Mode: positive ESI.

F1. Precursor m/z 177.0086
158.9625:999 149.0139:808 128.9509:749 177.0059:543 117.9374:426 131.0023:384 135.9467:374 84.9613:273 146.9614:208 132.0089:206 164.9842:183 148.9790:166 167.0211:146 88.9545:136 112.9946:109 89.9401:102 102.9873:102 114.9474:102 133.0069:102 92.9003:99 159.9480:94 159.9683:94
Reads as inorganic or metal-containing ion. RT = 14.6 min

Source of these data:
Species: Mus musculus
Instrument: maXis 4G
Preparation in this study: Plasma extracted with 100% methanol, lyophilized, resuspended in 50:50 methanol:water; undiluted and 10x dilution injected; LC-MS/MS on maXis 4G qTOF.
Setting: specific-pathogen-free
Dose: 10x dilution
Extract: methanol
Material: portal vein blood plasma
Project: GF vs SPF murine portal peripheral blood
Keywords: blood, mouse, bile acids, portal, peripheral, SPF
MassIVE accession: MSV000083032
